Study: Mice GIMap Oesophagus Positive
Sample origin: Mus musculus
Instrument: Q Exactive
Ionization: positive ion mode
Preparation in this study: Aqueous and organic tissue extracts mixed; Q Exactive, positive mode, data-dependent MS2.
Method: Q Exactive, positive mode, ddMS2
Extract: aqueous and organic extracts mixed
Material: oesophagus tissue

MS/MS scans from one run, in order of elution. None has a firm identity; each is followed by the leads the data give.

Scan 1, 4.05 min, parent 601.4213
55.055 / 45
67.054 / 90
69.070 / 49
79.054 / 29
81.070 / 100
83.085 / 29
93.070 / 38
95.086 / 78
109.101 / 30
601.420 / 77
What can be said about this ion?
Ion formula probably C35H62KO5+. This ion alone may not settle the call.
Peaks: m/z 601.420 precursor | m/z 109.101 C8H13+ | m/z 95.086 C7H11+ | m/z 93.070 C7H9+ | m/z 83.085 C6H11+ | m/z 81.070 C6H9+ | m/z 79.054 C6H7+ | m/z 69.070 C5H9+ | m/z 67.054 C5H7+ | m/z 55.055 C4H7+

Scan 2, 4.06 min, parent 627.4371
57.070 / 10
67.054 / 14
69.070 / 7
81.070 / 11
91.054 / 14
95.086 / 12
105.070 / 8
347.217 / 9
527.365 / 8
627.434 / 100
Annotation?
Small ions: 105.070 C8H9+, 95.086 C7H11+, 91.054 C7H7+, 81.070 C6H9+, 69.070 C5H9+, 67.054 C5H7+, 57.070 C4H9+.

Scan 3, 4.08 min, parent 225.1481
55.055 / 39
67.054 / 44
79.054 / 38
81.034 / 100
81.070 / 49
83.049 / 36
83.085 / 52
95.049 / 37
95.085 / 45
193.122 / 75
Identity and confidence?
C13H21O3+; most likely C13H20O3 as [M+H]+. No structure assigned.
Candidates for C13H20O3 [M+H]+, with the chance of each: methyl 8-(furan-2-yl)octanoate, COC(=O)CCCCCCCc1ccco1 0.19 | Methyl jasmonate, CCC=CCC1C(=O)CCC1CC(=O)OC 0.03 | other 0.78
Peaks: m/z 193.122 C12H17O2+ (CH4O lost) | m/z 95.085 C7H11+ | m/z 95.049 C6H7O+ | m/z 83.085 C6H11+ | m/z 83.049 C5H7O+ | m/z 81.070 C6H9+ | m/z 81.034 C5H5O+ | m/z 79.054 C6H7+ | m/z 67.054 C5H7+ | m/z 55.055 C4H7+

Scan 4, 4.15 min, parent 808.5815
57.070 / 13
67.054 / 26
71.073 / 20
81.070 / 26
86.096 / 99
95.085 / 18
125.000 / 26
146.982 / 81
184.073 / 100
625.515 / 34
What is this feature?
Ion formula probably C44H84NNaO8P+. Likely class: Glycerophospholipids.
Peaks: m/z 146.982 C2H5NaO4P+ | m/z 95.085 C7H11+ | m/z 86.096 C5H12N+ | m/z 81.070 C6H9+ | m/z 67.054 C5H7+ | m/z 57.070 C4H9+

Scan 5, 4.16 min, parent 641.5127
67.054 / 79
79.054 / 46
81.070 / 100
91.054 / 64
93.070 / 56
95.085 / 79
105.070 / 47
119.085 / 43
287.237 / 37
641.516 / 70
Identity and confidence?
Ion formula probably C41H69O5+.
Peaks: m/z 641.516 precursor | m/z 287.237 C20H31O+ | m/z 119.085 C9H11+ | m/z 105.070 C8H9+ | m/z 95.085 C7H11+ | m/z 93.070 C7H9+ | m/z 91.054 C7H7+ | m/z 81.070 C6H9+ | m/z 79.054 C6H7+ | m/z 67.054 C5H7+

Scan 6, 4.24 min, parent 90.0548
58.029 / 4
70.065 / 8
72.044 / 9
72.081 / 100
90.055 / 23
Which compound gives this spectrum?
Composition C3H8NO2+; not identified further. Much of the strong signal is not assigned to this ion.

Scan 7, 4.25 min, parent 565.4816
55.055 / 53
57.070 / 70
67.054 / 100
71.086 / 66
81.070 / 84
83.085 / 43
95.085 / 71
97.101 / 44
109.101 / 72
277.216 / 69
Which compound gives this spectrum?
Ion formula probably C35H65O5+.
Peaks: m/z 277.216 C18H29O2+ | m/z 109.101 C8H13+ | m/z 97.101 C7H13+ | m/z 95.085 C7H11+ | m/z 83.085 C6H11+ | m/z 81.070 C6H9+ | m/z 71.086 C5H11+ | m/z 67.054 C5H7+ | m/z 57.070 C4H9+ | m/z 55.055 C4H7+

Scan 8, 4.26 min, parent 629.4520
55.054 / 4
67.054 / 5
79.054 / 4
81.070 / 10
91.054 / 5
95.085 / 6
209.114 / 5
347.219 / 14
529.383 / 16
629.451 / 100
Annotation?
Small ions: 95.085 C7H11+, 91.054 C7H7+, 81.070 C6H9+, 79.054 C6H7+, 67.054 C5H7+, 55.054 C4H7+.

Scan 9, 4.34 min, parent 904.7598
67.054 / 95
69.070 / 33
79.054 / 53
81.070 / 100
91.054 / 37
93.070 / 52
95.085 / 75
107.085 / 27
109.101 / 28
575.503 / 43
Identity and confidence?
Ion formula probably C55H102NO8+.
Peaks: m/z 575.503 C37H67O4+ | m/z 109.101 C8H13+ | m/z 107.085 C8H11+ | m/z 95.085 C7H11+ | m/z 93.070 C7H9+ | m/z 91.054 C7H7+ | m/z 81.070 C6H9+ | m/z 79.054 C6H7+ | m/z 69.070 C5H9+ | m/z 67.054 C5H7+

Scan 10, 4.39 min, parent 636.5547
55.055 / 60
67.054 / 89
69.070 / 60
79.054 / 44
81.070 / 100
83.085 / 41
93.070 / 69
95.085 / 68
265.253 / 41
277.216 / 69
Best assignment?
Ion formula probably C39H74NO5+. Likely class: Glycerolipids.
Peaks: m/z 277.216 C18H29O2+ | m/z 265.253 C18H33O+ | m/z 95.085 C7H11+ | m/z 93.070 C7H9+ | m/z 83.085 C6H11+ | m/z 81.070 C6H9+ | m/z 79.054 C6H7+ | m/z 69.070 C5H9+ | m/z 67.054 C5H7+ | m/z 55.055 C4H7+

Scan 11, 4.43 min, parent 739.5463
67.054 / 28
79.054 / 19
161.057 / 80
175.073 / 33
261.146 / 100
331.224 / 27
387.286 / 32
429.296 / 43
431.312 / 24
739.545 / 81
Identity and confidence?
Small ions: 79.054 C6H7+, 67.054 C5H7+.

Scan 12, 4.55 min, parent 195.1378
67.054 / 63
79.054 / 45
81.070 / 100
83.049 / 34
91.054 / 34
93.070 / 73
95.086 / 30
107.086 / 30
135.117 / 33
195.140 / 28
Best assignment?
Mass differences fit C2H4O2 to 135.117. Small ions: 135.117 C10H15+, 107.086 C8H11+, 95.086 C7H11+, 93.070 C7H9+, 91.054 C7H7+, 83.049 C5H7O+, 81.070 C6H9+, 79.054 C6H7+, 67.054 C5H7+.

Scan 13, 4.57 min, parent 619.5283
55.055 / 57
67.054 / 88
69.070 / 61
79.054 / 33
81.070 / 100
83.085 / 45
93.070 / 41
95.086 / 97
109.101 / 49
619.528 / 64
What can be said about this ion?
C39H71O5+; most likely C39H70O5 as [M+H]+. No structure assigned.
Peaks: m/z 619.528 precursor | m/z 109.101 C8H13+ | m/z 95.086 C7H11+ | m/z 93.070 C7H9+ | m/z 83.085 C6H11+ | m/z 81.070 C6H9+ | m/z 79.054 C6H7+ | m/z 69.070 C5H9+ | m/z 67.054 C5H7+ | m/z 55.055 C4H7+

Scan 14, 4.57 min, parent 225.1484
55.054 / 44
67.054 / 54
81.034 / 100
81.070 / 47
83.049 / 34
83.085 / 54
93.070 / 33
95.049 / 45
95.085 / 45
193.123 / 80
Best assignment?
C13H21O3+; most likely C13H20O3 as [M+H]+. No structure assigned. Likely class: Fatty Acyls.
Candidates for C13H20O3 [M+H]+, with the chance of each: methyl 8-(furan-2-yl)octanoate, COC(=O)CCCCCCCc1ccco1 0.19 | Methyl jasmonate, CCC=CCC1C(=O)CCC1CC(=O)OC 0.03 | other 0.78
Peaks: m/z 193.123 C12H17O2+ (CH4O lost) | m/z 95.085 C7H11+ | m/z 95.049 C6H7O+ | m/z 93.070 C7H9+ | m/z 83.085 C6H11+ | m/z 83.049 C5H7O+ | m/z 81.070 C6H9+ | m/z 81.034 C5H5O+ | m/z 67.054 C5H7+ | m/z 55.054 C4H7+

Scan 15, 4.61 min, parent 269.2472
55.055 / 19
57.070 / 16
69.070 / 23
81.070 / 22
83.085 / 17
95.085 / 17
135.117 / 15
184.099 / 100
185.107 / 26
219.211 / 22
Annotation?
Composition C17H33O2+; not identified further. Likely class: Fatty Acyls.
Peaks: m/z 219.211 C16H27+ (CH6O2 lost) | m/z 135.117 C10H15+ | m/z 95.085 C7H11+ | m/z 83.085 C6H11+ | m/z 81.070 C6H9+ | m/z 69.070 C5H9+ | m/z 57.070 C4H9+ | m/z 55.055 C4H7+

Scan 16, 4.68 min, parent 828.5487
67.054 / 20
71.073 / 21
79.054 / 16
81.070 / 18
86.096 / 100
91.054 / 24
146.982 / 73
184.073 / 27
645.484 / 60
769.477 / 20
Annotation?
C46H80NNaO8P+; most likely C46H80NO8P as [M+Na]+. No structure assigned. Likely class: Glycerophospholipids.
Peaks: m/z 769.477 C43H71NaO8P+ (C3H9N lost) | m/z 146.982 C2H5NaO4P+ | m/z 91.054 C7H7+ | m/z 86.096 C5H12N+ | m/z 81.070 C6H9+ | m/z 79.054 C6H7+ | m/z 67.054 C5H7+

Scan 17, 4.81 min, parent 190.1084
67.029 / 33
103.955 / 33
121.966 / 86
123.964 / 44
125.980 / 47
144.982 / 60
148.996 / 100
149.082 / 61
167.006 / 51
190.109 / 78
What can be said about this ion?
Composition C9H12N5+; not identified further. This scan alone may not settle the call. Much of the strong signal is not assigned to this ion.

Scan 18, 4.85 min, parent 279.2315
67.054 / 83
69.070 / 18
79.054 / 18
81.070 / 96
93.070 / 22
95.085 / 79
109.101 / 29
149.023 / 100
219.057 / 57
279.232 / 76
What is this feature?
Composition C18H31O2+; not identified further. Likely class: Fatty Acyls.
Peaks: m/z 279.232 precursor | m/z 109.101 C8H13+ | m/z 95.085 C7H11+ | m/z 93.070 C7H9+ | m/z 81.070 C6H9+ | m/z 79.054 C6H7+ | m/z 69.070 C5H9+ | m/z 67.054 C5H7+

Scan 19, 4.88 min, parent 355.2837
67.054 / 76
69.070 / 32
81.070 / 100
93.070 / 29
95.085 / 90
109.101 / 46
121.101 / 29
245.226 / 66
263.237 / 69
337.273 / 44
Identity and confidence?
C21H39O4+; most likely C21H38O4 as [M+H]+. No structure assigned.
Peaks: m/z 337.273 C21H37O3+ (H2O lost) | m/z 263.237 C18H31O+ (C3H8O3 lost) | m/z 245.226 C18H29+ | m/z 109.101 C8H13+ | m/z 95.085 C7H11+ | m/z 93.070 C7H9+ | m/z 81.070 C6H9+ | m/z 69.070 C5H9+ | m/z 67.054 C5H7+

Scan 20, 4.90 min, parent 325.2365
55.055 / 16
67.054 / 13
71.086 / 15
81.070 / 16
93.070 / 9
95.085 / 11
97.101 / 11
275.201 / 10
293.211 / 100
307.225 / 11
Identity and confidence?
Tentatively the lipid FA 18:3;O2 methyl ester (C19H32O4, [M+H]+).
Peaks: m/z 293.211 C18H29O3+ (CH4O lost) | m/z 275.201 C18H27O2+ (CH6O2 lost) | m/z 97.101 C7H13+ | m/z 95.085 C7H11+ | m/z 93.070 C7H9+ | m/z 81.070 C6H9+ | m/z 71.086 C5H11+ | m/z 67.054 C5H7+ | m/z 55.055 C4H7+

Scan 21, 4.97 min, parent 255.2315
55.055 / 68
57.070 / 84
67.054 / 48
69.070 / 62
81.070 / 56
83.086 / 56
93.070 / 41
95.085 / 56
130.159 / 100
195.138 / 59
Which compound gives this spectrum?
Composition C16H31O2+; not identified further.
Peaks: m/z 95.085 C7H11+ | m/z 93.070 C7H9+ | m/z 83.086 C6H11+ | m/z 81.070 C6H9+ | m/z 69.070 C5H9+ | m/z 67.054 C5H7+ | m/z 57.070 C4H9+ | m/z 55.055 C4H7+

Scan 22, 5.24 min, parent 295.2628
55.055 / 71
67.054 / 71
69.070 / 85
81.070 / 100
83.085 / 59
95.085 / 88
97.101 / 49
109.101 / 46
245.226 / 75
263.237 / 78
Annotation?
Tentatively the lipid FA 18:1;O methyl ester (C19H36O3, [M+H-H2O]+).
Peaks: m/z 263.237 C18H31O+ (CH4O lost) | m/z 245.226 C18H29+ (CH6O2 lost) | m/z 109.101 C8H13+ | m/z 97.101 C7H13+ | m/z 95.085 C7H11+ | m/z 83.085 C6H11+ | m/z 81.070 C6H9+ | m/z 69.070 C5H9+ | m/z 67.054 C5H7+ | m/z 55.055 C4H7+

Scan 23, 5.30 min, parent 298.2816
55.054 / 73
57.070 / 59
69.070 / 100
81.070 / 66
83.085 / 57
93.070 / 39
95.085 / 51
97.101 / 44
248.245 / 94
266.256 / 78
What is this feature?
Tentatively the lipid FA 18:1 methyl ester (C19H36O2, [M+H]+). What was isolated is the M+1 isotope of that ion.

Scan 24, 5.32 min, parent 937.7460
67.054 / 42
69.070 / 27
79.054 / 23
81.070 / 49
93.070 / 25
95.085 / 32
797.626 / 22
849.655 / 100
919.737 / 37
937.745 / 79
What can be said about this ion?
Ion formula probably C57H102NaO8+.
Peaks: m/z 937.745 precursor | m/z 919.737 C57H100NaO7+ (H2O lost) | m/z 849.655 C52H90NaO7+ (C5H12O lost) | m/z 95.085 C7H11+ | m/z 93.070 C7H9+ | m/z 81.070 C6H9+ | m/z 79.054 C6H7+ | m/z 69.070 C5H9+ | m/z 67.054 C5H7+

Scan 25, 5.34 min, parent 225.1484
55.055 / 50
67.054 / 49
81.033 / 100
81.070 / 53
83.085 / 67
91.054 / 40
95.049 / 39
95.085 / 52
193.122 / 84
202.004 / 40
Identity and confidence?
C13H21O3+; most likely C13H20O3 as [M+H]+. No structure assigned. Likely class: Fatty Acyls.
Candidates for C13H20O3 [M+H]+, with the chance of each: methyl 8-(furan-2-yl)octanoate, COC(=O)CCCCCCCc1ccco1 0.19 | Methyl jasmonate, CCC=CCC1C(=O)CCC1CC(=O)OC 0.03 | other 0.78
Peaks: m/z 193.122 C12H17O2+ (CH4O lost) | m/z 95.085 C7H11+ | m/z 95.049 C6H7O+ | m/z 91.054 C7H7+ | m/z 83.085 C6H11+ | m/z 81.070 C6H9+ | m/z 81.033 C5H5O+ | m/z 67.054 C5H7+ | m/z 55.055 C4H7+

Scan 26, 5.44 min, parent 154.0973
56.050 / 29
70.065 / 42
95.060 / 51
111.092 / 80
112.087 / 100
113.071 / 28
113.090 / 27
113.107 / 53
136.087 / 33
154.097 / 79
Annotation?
C7H12N3O+; most likely C7H11N3O as [M+H]+. No structure assigned.
Candidates for C7H11N3O [M+H]+, with the chance of each: N-Acetylhistamine, CC(=O)NCCc1c[nH]cn1 0.37 | other 0.63
Peaks: m/z 154.097 precursor | m/z 136.087 C7H10N3+ (H2O lost) | m/z 113.071 C5H9N2O+ (C2H3N lost) | m/z 112.087 C5H10N3+ (C2H2O lost) | m/z 111.092 C6H11N2+ (HNCO lost) | m/z 95.060 C5H7N2+ (C2H5NO lost) | m/z 70.065 C4H8N+ (C3H4N2O lost) | m/z 56.050 C3H6N+ (C4H6N2O lost)

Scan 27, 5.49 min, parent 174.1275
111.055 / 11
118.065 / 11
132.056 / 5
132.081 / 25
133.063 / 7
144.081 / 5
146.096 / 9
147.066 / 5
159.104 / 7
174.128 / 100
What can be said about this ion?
Likely 2,2,4-Trimethyl-1,2-dihydroquinoline, CC1=CC(C)(C)Nc2ccccc21 (C12H15N, [M+H]+).
Candidates for C12H15N [M+H]+, with the chance of each: 2,2,4-Trimethyl-1,2-dihydroquinoline, CC1=CC(C)(C)Nc2ccccc21 0.81 | other 0.19
Peaks: m/z 174.128 precursor | m/z 159.104 C11H13N+• | m/z 146.096 C10H12N+ (C2H4 lost) | m/z 144.081 C10H10N+ (C2H6 lost) | m/z 132.081 C9H10N+ (C3H6 lost) | m/z 118.065 C8H8N+ (C4H8 lost)

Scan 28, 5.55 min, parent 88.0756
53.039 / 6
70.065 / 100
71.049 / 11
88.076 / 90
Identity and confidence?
C4H10NO+; most likely C4H9NO as [M+H]+. No structure assigned. This scan alone may not settle the call.
Candidates for C4H9NO [M+H]+, with the chance of each: 2-(1-Aziridinyl)ethanol, OCCN1CC1 0.08 | pyrrolidin-3-ol, OC1CCNC1 0.04 | other 0.88
Peaks: m/z 88.076 precursor | m/z 71.049 C4H7O+ (NH3 lost) | m/z 70.065 C4H8N+ (H2O lost) | m/z 53.039 C4H5+ (H2O + NH3 lost)

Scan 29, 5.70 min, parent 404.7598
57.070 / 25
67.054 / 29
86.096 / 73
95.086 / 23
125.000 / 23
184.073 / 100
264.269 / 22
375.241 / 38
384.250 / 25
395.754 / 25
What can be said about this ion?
Small ions: 95.086 C7H11+, 86.096 C5H12N+, 67.054 C5H7+, 57.070 C4H9+.

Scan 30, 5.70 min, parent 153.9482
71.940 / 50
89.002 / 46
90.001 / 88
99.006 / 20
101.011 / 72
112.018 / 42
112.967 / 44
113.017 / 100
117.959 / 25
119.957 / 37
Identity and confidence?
Not annotated.
